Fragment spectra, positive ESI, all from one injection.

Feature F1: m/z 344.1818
Vs (>50%) at m/z 70.0652 [C4H8N+],169.1335 [C9H17N2O+].
S (20-50%) at m/z 197.1286 [C10H17N2O2+].
M (5-20%) at m/z 72.0809 [C4H10N+],84.0809 [C5H10N+],86.0965 [C5H12N+],148.0604 [C5H10NO4+],165.0547 [C9H9O3+],174.0437,200.0224,218.0337,247.1281 [C10H19N2O5+ (C5H7NO lost)],280.1168 [C14H18NO5+ (CH8N2O lost)],308.1129,326.1230.
W (<5%) at m/z 136.0756 [C8H10NO+],182.0806 [C9H12NO3+],194.0807.
Annotation: [M+H]+ of C15H25N3O6; a weak lead is Pro-Val-Glu, CC(C)C(NC(=O)C1CCCN1)C(=O)NC(CCC(=O)O)C(=O)O or something close to it. Estimated probability 0.51. RT = 79 s.
Structure candidates for C15H25N3O6 [M+H]+, most likely first: Pro-Val-Glu, CC(C)C(NC(=O)C1CCCN1)C(=O)NC(CCC(=O)O)C(=O)O (0.36) | other (0.64)

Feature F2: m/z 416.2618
Vs (>50%) at m/z 253.1657 [C12H21N4O2+],288.2028 [C12H26N5O3+],416.2609 [C17H34N7O5+ (precursor)].
S (20-50%) at m/z 86.0965 [C5H12N+],147.0764 [C5H11N2O3+],270.1922 [C12H24N5O2+],286.1508 [C11H20N5O4+].
M (5-20%) at m/z 70.0652 [C4H8N+],115.0865 [C5H11N2O+],130.0498 [C5H8NO3+],175.1190 [C6H15N4O2+],185.1035 [C7H13N4O2+],211.1441 [C11H19N2O2+],289.2052,303.1774 [C11H23N6O4+],371.2378,399.2342 [C17H31N6O5+ (NH3 lost)].
W (<5%) at m/z 113.0711 [C5H9N2O+].
Annotation: [M+H]+ of C17H33N7O5; a weak lead is Ile-Arg-Gln, CCC(C)C(N)C(=O)NC(CCCN=C(N)N)C(=O)NC(CCC(N)=O)C(=O)O or something close to it. Class: Polypeptides. Estimated probability 0.50. RT = 85 s

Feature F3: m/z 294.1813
Vs (>50%) at m/z 84.0808 [C5H10N+],120.0808 [C8H10N+],129.1022 [C6H13N2O+],130.0863 [C6H12NO2+],147.1127 [C6H15N2O2+].
S (20-50%) at m/z 230.1387,258.1334,276.1441,294.1809 [C15H24N3O3+ (precursor)].
M (5-20%) at m/z 86.0964 [C5H12N+],101.1075 [C5H13N2+],132.1019 [C6H14NO2+],144.1019 [C7H14NO2+],212.1281 [C11H18NO3+ (C4H6N2 lost)],248.1491,277.1523.
W (<5%) at m/z 127.0390 [C6H7O3+],259.1417.
Annotation: Likely phenylalanyllysine, NCCCCC(NC(=O)C(N)Cc1ccccc1)C(=O)O or a close isomer (C15H23N3O3, [M+H]+). Estimated probability 0.70. RT = 85 s.
Structure candidates for C15H23N3O3 [M+H]+, most likely first: phenylalanyllysine, NCCCCC(NC(=O)C(N)Cc1ccccc1)C(=O)O (0.70) | other (0.30)

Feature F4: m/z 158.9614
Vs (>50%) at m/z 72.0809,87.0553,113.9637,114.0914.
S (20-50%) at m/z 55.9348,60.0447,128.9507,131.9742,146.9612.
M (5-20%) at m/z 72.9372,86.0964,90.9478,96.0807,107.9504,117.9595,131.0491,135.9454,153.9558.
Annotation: Likely inorganic or metal-containing ion. Estimated probability 0.80. RT = 89 s

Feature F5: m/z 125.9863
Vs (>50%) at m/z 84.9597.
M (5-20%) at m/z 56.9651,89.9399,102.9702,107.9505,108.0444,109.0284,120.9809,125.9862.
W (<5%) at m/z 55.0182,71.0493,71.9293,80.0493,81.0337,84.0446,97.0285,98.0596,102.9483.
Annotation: Probably not a sample metabolite as such: calcium adduct ion, CaC3H4NO2+. Estimated probability 0.65. RT = 90 s

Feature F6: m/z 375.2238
Vs (>50%) at m/z 129.1022 [C6H13N2O+].
S (20-50%) at m/z 86.0964 [C5H12N+].
M (5-20%) at m/z 70.0652 [C4H8N+],72.0809 [C4H10N+],84.0808 [C5H10N+],130.0498 [C5H8NO3+],131.1179 [C6H15N2O+],147.0763 [C5H11N2O3+],200.1394 [C9H18N3O2+],217.1178 [C9H17N2O4+],244.0931 [C9H14N3O5+],262.1399 [C10H20N3O5+].
W (<5%) at m/z 130.1059,147.1125 [C6H15N2O2+],173.1284 [C8H17N2O2+],201.1234 [C9H17N2O3+],242.1867 [C12H24N3O2+],245.0760 [C9H13N2O6+].
Annotation: [M+H]+ of C16H30N4O6; a weak lead is Asp-Lys-Leu, CC(C)CC(NC(=O)C(CCCCN)NC(=O)C(N)CC(=O)O)C(=O)O or something close to it. Estimated probability 0.52. RT = 91 s

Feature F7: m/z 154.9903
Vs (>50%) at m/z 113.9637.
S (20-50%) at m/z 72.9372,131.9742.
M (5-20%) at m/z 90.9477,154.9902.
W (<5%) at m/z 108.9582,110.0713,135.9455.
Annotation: Likely inorganic or metal-containing ion. Estimated probability 0.80. RT = 91 s

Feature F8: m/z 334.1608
Vs (>50%) at m/z 86.0964 [C5H12N+],173.1284 [C8H17N2O2+].
S (20-50%) at m/z 72.0809 [C4H10N+],187.1077 [C8H15N2O3+],221.0768 [C7H13N2O6+].
M (5-20%) at m/z 60.0447 [C2H6NO+],70.0651 [C4H8N+],74.0601 [C3H8NO+],101.0709 [C4H9N2O+],104.0529,128.1067 [C7H14NO+],129.1020 [C6H13N2O+],133.0609 [C4H9N2O3+],134.0448 [C4H8NO4+],145.0973 [C6H13N2O2+],159.1127 [C7H15N2O2+],201.1238 [C9H17N2O3+],235.0925 [C8H15N2O6+ (C5H9NO lost)].
Annotation: C13H24N3O7+; most likely C13H23N3O7 as [M+H]+. No structure assigned. Estimated probability 0.98. RT = 92 s.
Structure candidates for C13H23N3O7 [M+H]+, most likely first: Ile-Ser-Asp, CCC(C)C(N)C(=O)NC(CO)C(=O)NC(CC(=O)O)C(=O)O (0.04) | Ile-Asp-Ser, CCC(C)C(N)C(=O)NC(CC(=O)O)C(=O)NC(CO)C(=O)O (0.03) | Leu-Ser-Asp, CC(C)CC(N)C(=O)NC(CO)C(=O)NC(CC(=O)O)C(=O)O (0.03) | other (0.90)

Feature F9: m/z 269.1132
Vs (>50%) at m/z 60.0447 [C2H6NO+],110.0713,136.0757 [C8H10NO+],165.0547 [C9H9O3+],182.0812 [C9H12NO3+ (C3H5NO2 lost)].
S (20-50%) at m/z 156.0769,169.0585,223.1075 [C11H15N2O3+ (CH2O2 lost)].
M (5-20%) at m/z 84.0808 [C5H10N+],86.0965 [C5H12N+],137.0458,151.0479,152.0317,178.0864 [C10H12NO2+ (C2H5NO3 lost)],223.1546,251.1496.
W (<5%) at m/z 70.0652 [C4H8N+],87.0553 [C3H7N2O+].
Annotation: [M+H]+ of C12H16N2O5; a weak lead is Ser-Tyr, NC(CO)C(=O)NC(Cc1ccc(O)cc1)C(=O)O or something close to it. Estimated probability 0.55. RT = 93 s.
Structure candidates for C12H16N2O5 [M+H]+, most likely first: Ser-Tyr, NC(CO)C(=O)NC(Cc1ccc(O)cc1)C(=O)O (0.55) | other (0.45)

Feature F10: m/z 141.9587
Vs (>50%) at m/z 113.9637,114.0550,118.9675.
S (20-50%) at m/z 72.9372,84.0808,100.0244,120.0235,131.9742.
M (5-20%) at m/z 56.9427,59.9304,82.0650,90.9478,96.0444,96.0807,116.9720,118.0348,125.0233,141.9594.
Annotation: Likely inorganic or metal-containing ion. This scan alone may not settle the call. Estimated probability 0.78. RT = 98 s

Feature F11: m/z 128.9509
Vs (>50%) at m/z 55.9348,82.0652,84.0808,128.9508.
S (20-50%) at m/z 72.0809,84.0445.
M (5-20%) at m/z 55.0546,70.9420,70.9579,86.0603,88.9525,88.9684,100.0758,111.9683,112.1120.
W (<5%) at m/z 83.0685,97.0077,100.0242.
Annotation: Probably not a sample metabolite as such: iron adduct ion, FeC2H3NO2+. This scan alone may not settle the call. Estimated probability 0.95. RT = 99 s

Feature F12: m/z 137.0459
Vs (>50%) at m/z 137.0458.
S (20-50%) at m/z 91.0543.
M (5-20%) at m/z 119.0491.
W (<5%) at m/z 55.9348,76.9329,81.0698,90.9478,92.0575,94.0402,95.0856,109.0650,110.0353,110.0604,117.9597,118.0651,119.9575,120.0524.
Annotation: Ion formula C5H5N4O+; adduct and structure open. RT = 100 s

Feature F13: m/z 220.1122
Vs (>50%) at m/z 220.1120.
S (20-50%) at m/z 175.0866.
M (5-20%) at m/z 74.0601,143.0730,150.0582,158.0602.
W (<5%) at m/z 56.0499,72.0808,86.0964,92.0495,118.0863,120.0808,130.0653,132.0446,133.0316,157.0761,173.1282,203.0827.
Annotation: Ion formula C16H14N+; adduct and structure open. This scan alone may not settle the call. RT = 102 s

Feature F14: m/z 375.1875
Vs (>50%) at m/z 70.0652 [C4H8N+],86.0964 [C5H12N+],217.1181 [C9H17N2O4+].
S (20-50%) at m/z 72.0809 [C4H10N+],147.0764 [C5H11N2O3+],200.1393 [C9H18N3O2+].
M (5-20%) at m/z 84.0443 [C4H6NO+],129.1022 [C6H13N2O+],130.0499 [C5H8NO3+],131.1180 [C6H15N2O+],133.0605 [C4H9N2O3+],183.1127 [C9H15N2O2+],199.1079 [C9H15N2O3+],244.0926 [C9H14N3O5+],245.0763 [C9H13N2O6+],256.1288 [C11H18N3O4+],262.1032 [C9H16N3O6+],274.1390 [C11H20N3O5+].
Annotation: [M+H]+ of C15H26N4O7; a weak lead is Leu-Asp-Gln, CC(C)CC(N)C(=O)NC(CC(=O)O)C(=O)NC(CCC(N)=O)C(=O)O or something close to it. Estimated probability 0.52. RT = 102 s

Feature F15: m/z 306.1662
Vs (>50%) at m/z 86.0964 [C5H12N+].
S (20-50%) at m/z 72.0808 [C4H10N+],173.1285 [C8H17N2O2+],193.0819 [C6H13N2O5+].
M (5-20%) at m/z 60.0447 [C2H6NO+],70.0653 [C4H8N+],84.0808 [C5H10N+],106.0500 [C3H8NO3+],157.0609 [C6H9N2O3+],159.1128 [C7H15N2O2+],171.0765 [C7H11N2O3+],175.0712 [C6H11N2O4+],189.0870 [C7H13N2O4+],201.1233 [C9H17N2O3+],207.0973 [C7H15N2O5+ (C5H9NO lost)].
W (<5%) at m/z 110.0713 [C5H8N3+],161.0922 [C6H13N2O3+],174.0386.
Annotation: [M+H]+ of C12H23N3O6; a weak lead is Leu-Ser-Ser, CC(C)CC(N)C(=O)NC(CO)C(=O)NC(CO)C(=O)O or something close to it. Estimated probability 0.50. RT = 105 s.
Structure candidates for C12H23N3O6 [M+H]+, most likely first: Leu-Ser-Ser, CC(C)CC(N)C(=O)NC(CO)C(=O)NC(CO)C(=O)O (0.39) | Ile-Ser-Ser, CCC(C)C(N)C(=O)NC(CO)C(=O)NC(CO)C(=O)O (0.08) | other (0.53)

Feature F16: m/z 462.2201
Vs (>50%) at m/z 72.0808 [C4H10N+],86.0964 [C5H12N+],147.0763 [C5H11N2O3+].
S (20-50%) at m/z 70.0652 [C4H8N+],130.0499 [C5H8NO3+],199.0712 [C8H11N2O4+],217.0819 [C8H13N2O5+].
M (5-20%) at m/z 101.0707 [C4H9N2O+],129.1018 [C6H13N2O+],173.1282 [C8H17N2O2+],189.0867 [C7H13N2O4+],199.1071 [C9H15N2O3+],200.1386 [C9H18N3O2+],201.1234 [C9H17N2O3+],216.0972 [C8H14N3O4+],246.1448 [C10H20N3O4+],270.1452 [C12H20N3O4+],298.1396 [C13H20N3O5+].
Annotation: Tentative composition C18H32N5O9+. This scan alone may not settle the call. Estimated probability 0.64. RT = 105 s

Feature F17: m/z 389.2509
Vs (>50%) at m/z 389.2503 [C16H33N6O5+ (precursor)].
S (20-50%) at m/z 70.0652 [C4H8N+],86.0964 [C5H12N+],129.1022 [C6H13N2O+],157.1084 [C6H13N4O+],225.1709 [C11H21N4O+],270.1922 [C12H24N5O2+],288.2025 [C12H26N5O3+],327.2499 [C15H31N6O2+ (CH2O3 lost)],372.2235 [C16H30N5O5+ (NH3 lost)].
M (5-20%) at m/z 60.0559,72.0809 [C4H10N+],84.0808 [C5H10N+],112.0869 [C5H10N3+],147.0763 [C5H11N2O3+],183.1490 [C10H19N2O+],242.1979 [C11H24N5O+],271.1752.
Annotation: C16H33N6O5+; most likely C16H32N6O5 as [M+H]+. No structure assigned. This scan alone may not settle the call. Estimated probability 0.89. RT = 106 s

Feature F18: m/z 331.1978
Vs (>50%) at m/z 72.0809 [C4H10N+],84.0808 [C5H10N+],86.0965 [C5H12N+],129.1022 [C6H13N2O+],130.0499 [C5H8NO3+],147.0764 [C5H11N2O3+].
S (20-50%) at m/z 70.0652 [C4H8N+],157.0973 [C7H13N2O2+],157.1336 [C8H17N2O+],171.1492 [C9H19N2O+],201.0870 [C8H13N2O4+],218.1135 [C8H16N3O4+],331.1982 [C14H27N4O5+ (precursor)].
M (5-20%) at m/z 130.0864 [C6H12NO2+],136.0617,147.1129 [C6H15N2O2+],203.1022 [C8H15N2O4+],244.1658 [C11H22N3O3+ (C3H5NO2 lost)].
Annotation: C14H27N4O5+; most likely C14H26N4O5 as [M+H]+. No structure assigned. This scan alone may not settle the call. Estimated probability 0.92. RT = 108 s

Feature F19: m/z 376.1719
Vs (>50%) at m/z 86.0964 [C5H12N+].
S (20-50%) at m/z 72.0808 [C4H10N+],201.1234 [C9H17N2O3+],245.0763 [C9H13N2O6+].
M (5-20%) at m/z 70.0652 [C4H8N+],84.0444 [C4H6NO+],84.0808 [C5H10N+],87.0999,102.0550 [C4H8NO2+],129.1021 [C6H13N2O+],130.0499 [C5H8NO3+],131.1178 [C6H15N2O+],134.0446 [C4H8NO4+],147.0765 [C5H11N2O3+],148.0605 [C5H10NO4+],215.1388 [C10H19N2O3+],259.0922 [C10H15N2O6+],262.1035 [C9H16N3O6+].
Annotation: [M+H]+ of C15H25N3O8; a weak lead is Ile-Glu-Asp, CCC(C)C(N)C(=O)NC(CCC(=O)O)C(=O)NC(CC(=O)O)C(=O)O or something close to it. Estimated probability 0.52. RT = 108 s.
Structure candidates for C15H25N3O8 [M+H]+, most likely first: Ile-Glu-Asp, CCC(C)C(N)C(=O)NC(CCC(=O)O)C(=O)NC(CC(=O)O)C(=O)O (0.33) | Leu-Glu-Asp, CC(C)CC(N)C(=O)NC(CCC(=O)O)C(=O)NC(CC(=O)O)C(=O)O (0.05) | other (0.62)

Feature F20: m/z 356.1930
Vs (>50%) at m/z 110.0714 [C5H8N3+],166.0612 [C7H8N3O2+],225.0980 [C9H13N4O3+],243.1090 [C9H15N4O4+],251.1502 [C12H19N4O2+].
S (20-50%) at m/z 70.0654 [C4H8N+],84.0809 [C5H10N+],86.0965 [C5H12N+],234.1235 [C12H16N3O2+].
M (5-20%) at m/z 72.0809 [C4H10N+],129.1025 [C6H13N2O+],136.0759 [C8H10NO+],138.0656 [C6H8N3O+],156.0767 [C6H10N3O2+],178.1340 [C10H16N3+],223.1548,269.1610 [C12H21N4O3+ (C3H5NO2 lost)],338.1815 [C15H24N5O4+ (H2O lost)].
Annotation: [M+H]+ of C15H25N5O5; a weak lead is CC(C)CC(N)C(=O)NC(Cc1cnc[nH]1)C(=O)NC(CO)C(=O)O or something close to it. Estimated probability 0.52. RT = 111 s.
Structure candidates for C15H25N5O5 [M+H]+, most likely first: CC(C)CC(N)C(=O)NC(Cc1cnc[nH]1)C(=O)NC(CO)C(=O)O (0.24) | other (0.76)

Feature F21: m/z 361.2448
Vs (>50%) at m/z 129.1022 [C6H13N2O+].
S (20-50%) at m/z 86.0964 [C5H12N+].
M (5-20%) at m/z 72.0808 [C4H10N+],84.0445 [C4H6NO+],84.0808 [C5H10N+],231.0608,242.1859 [C12H24N3O2+],248.0877,248.1604 [C10H22N3O4+].
W (<5%) at m/z 70.0653,130.0498,147.0765 [C5H11N2O3+],183.1127 [C9H15N2O2+],187.1438 [C9H19N2O2+],200.1389 [C9H18N3O2+],201.1234,214.0344,280.1288.
Annotation: [M+H]+ of C16H32N4O5; a weak lead is Leu-Lys-Thr, CC(C)CC(N)C(=O)NC(CCCCN)C(=O)NC(C(=O)O)C(C)O or something close to it. Estimated probability 0.50. RT = 113 s

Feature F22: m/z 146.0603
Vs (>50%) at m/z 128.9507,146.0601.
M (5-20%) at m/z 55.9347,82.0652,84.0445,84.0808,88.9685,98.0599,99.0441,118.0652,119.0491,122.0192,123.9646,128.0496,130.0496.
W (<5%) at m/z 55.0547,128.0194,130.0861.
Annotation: Tentative composition C9H8NO+. The call may need more than this one scan. Much of the strong signal is not assigned to this ion. RT = 115 s

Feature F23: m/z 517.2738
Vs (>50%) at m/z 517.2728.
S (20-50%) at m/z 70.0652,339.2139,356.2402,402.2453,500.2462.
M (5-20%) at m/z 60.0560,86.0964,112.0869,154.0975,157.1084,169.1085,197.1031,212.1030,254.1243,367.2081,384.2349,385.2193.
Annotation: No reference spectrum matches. Tentative formulas, best first: C20H37N8O8+, score 0.24; C23H38N6NaO6+, score 0.09. Losses from the precursor: NH3 to 500.2462. Fragments with one fitting formula: 169.1085 C7H13N4O+, 157.1084 C6H13N4O+, 154.0975 C7H12N3O+, 112.0869 C5H10N3+, 86.0964 C5H12N+, 70.0652 C4H8N+. Commonly read as 86.0964 (leucine or isoleucine immonium), 70.0652 (proline immonium), though other structures fit. RT = 115 s

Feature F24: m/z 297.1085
Vs (>50%) at m/z 88.0393 [C3H6NO2+],136.0757 [C8H10NO+],165.0547 [C9H9O3+],182.0812 [C9H12NO3+].
S (20-50%) at m/z 85.0396 [C3H5N2O+],216.0654 [C12H10NO3+ (CH7NO3 lost)],251.1025 [C12H15N2O4+ (CH2O2 lost)].
M (5-20%) at m/z 70.0653 [C4H8N+],107.0491 [C7H7O+],119.0492 [C8H7O+],146.0600 [C9H8NO+],147.0441 [C9H7O2+],188.0704 [C11H10NO2+],191.0814 [C10H11N2O2+],206.0810 [C11H12NO3+ (C2H5NO3 lost)],233.0922 [C12H13N2O3+ (CH2O2 + H2O lost)],237.0870 [C11H13N2O4+ (C2H4O2 lost)],262.0711 [C13H12NO5+ (H2O + NH3 lost)].
Annotation: Likely Aspartyltyrosine, NC(CC(=O)O)C(=O)NC(Cc1ccc(O)cc1)C(=O)O or a close isomer (C13H16N2O6, [M+H]+). Class: Carboxylic acids and derivatives. Estimated probability 0.72. RT = 116 s.
Structure candidates for C13H16N2O6 [M+H]+, most likely first: Aspartyltyrosine, NC(CC(=O)O)C(=O)NC(Cc1ccc(O)cc1)C(=O)O (0.72) | NC(CC(=O)NC(Cc1ccc(O)cc1)C(=O)O)C(=O)O (0.04) | other (0.24)

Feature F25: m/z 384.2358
Vs (>50%) at m/z 356.2402 [C15H30N7O3+ (CO lost)].
S (20-50%) at m/z 110.0713 [C5H8N3+],271.1512 [C10H19N6O3+].
M (5-20%) at m/z 70.0653 [C4H8N+],86.0964 [C5H12N+],156.0768 [C6H10N3O2+],157.1088 [C6H13N4O+],197.1035 [C8H13N4O2+],243.1559 [C9H19N6O2+],253.0932 [C10H13N4O4+],339.2137 [C15H27N6O3+ (CH3NO lost)],357.2427,384.2357 [C16H30N7O4+ (precursor)].
W (<5%) at m/z 60.0560,112.0870 [C5H10N3+],212.1032 [C9H14N3O3+],237.1233 [C12H17N2O3+],254.1240 [C10H16N5O3+].
Annotation: Tentative composition C16H30N7O4+. Another ion of the same compound would help confirm this. Estimated probability 0.51. RT = 117 s

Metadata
Organism listed for the study: Mammalia
Instrument: Q Exactive
Study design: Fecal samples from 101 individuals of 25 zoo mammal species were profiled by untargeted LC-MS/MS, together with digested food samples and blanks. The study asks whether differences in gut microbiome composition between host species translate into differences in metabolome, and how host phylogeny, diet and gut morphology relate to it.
Material: in vitro digested food
Extract: 50% methanol
Method: LC-MS/MS, Q Exactive, DDA
Study: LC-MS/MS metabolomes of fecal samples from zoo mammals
